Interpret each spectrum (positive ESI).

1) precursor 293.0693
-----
	mz:108.0384 int:21.1
	mz:134.0607 int:100.0 C8H8NO+
	mz:185.0803 int:20.5 C10H9N4+
	mz:198.0231 int:49.1 C8H8NO3S+
	mz:227.0906 int:12.3 C12H11N4O+
	mz:245.1084 int:22.3
	mz:261.0988 int:35.1 C12H13N4O3+
	mz:275.1211 int:19.0
	mz:291.1358 int:17.6
	mz:293.0714 int:17.6 C12H13N4O3S+ precursor
-----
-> Tentatively N4-Acetylsulfadiazine, CC(=O)Nc1ccc(S(=O)(=O)Nc2ncccn2)cc1 (C12H12N4O3S, [M+H]+). Class: Benzene and substituted derivatives. Confidence 0.58. tR 2.4 min.
Chance of each structure for C12H12N4O3S [M+H]+: N4-Acetylsulfadiazine, CC(=O)Nc1ccc(S(=O)(=O)Nc2ncccn2)cc1: 0.58; N-[4-(pyrimidin-4-ylsulfamoyl)phenyl]acetamide, CC(=O)Nc1ccc(S(=O)(=O)Nc2ccncn2)cc1: 0.03; not listed: 0.39

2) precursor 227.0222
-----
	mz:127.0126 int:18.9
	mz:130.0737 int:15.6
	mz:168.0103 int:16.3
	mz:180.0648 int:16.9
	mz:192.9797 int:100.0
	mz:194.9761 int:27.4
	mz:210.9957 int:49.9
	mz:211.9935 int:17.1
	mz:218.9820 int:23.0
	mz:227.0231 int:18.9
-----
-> Likely inorganic or metal-containing ion. A better scan would help confirm this. Confidence 0.78. tR 2.4 min.

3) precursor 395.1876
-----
	mz:145.1028 int:50.5 C8H17S+
	mz:147.1184 int:44.4
	mz:149.0223 int:33.0 C8H5O3+
	mz:159.1169 int:33.2 C12H15+
	mz:161.1318 int:33.8 C12H17+
	mz:169.0997 int:58.3 C13H13+
	mz:254.1995 int:86.9
	mz:255.2083 int:97.3 C19H27+
	mz:279.2098 int:100.0
	mz:297.2248 int:38.9
-----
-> Best ion formula, uncertain: C21H31O5S+. Confidence 0.80. tR 3.4 min.

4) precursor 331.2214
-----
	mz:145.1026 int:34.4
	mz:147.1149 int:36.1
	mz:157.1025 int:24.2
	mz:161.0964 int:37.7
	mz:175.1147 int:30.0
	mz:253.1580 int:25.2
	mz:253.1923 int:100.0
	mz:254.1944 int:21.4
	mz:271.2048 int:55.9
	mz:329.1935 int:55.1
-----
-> Unknown. tR 3.7 min.

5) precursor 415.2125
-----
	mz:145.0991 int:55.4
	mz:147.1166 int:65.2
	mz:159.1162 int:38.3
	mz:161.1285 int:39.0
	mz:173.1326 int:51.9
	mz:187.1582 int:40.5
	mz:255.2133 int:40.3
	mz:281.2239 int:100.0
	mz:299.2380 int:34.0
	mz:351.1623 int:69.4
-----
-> Fragments with one fitting formula: 173.1326 C13H17+, 147.1166 C11H15+. tR 3.7 min.

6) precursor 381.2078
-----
	mz:119.0867 int:10.9 C9H11+
	mz:145.1024 int:8.9 C11H13+
	mz:147.1166 int:11.2 C11H15+
	mz:173.1319 int:10.4 C13H17+
	mz:175.1448 int:8.9
	mz:187.1473 int:9.4 C14H19+
	mz:189.1627 int:100.0 C14H21+
	mz:190.1682 int:14.9
	mz:283.2372 int:29.6
	mz:381.2109 int:7.5 C21H33O4S+ precursor
-----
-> Best ion formula, uncertain: C21H33O4S+. Class: Steroids and steroid derivatives. Confidence 0.74. tR 3.7 min.

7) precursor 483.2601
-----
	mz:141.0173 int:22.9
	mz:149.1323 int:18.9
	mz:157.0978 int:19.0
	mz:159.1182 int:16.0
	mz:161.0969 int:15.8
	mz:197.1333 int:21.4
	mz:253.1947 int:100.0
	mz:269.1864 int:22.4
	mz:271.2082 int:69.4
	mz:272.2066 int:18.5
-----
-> Fragments with one fitting formula: 149.1323 C11H17+. tR 3.8 min.

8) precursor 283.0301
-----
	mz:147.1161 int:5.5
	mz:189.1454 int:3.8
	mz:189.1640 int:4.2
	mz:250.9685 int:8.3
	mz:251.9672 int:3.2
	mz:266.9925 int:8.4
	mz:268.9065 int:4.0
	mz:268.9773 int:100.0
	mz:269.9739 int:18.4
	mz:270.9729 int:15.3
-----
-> Likely inorganic or metal-containing ion. A better scan would help confirm this. Confidence 0.78. tR 3.9 min.

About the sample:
Source given for the study: animalia
MS platform: maXis
Preparation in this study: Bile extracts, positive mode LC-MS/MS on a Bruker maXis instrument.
Run details: material: bile; method: positive mode LC-MS/MS, maXis
Project: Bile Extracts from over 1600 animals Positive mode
Tags: Bile Acids, Animals, Bile Salts
Repository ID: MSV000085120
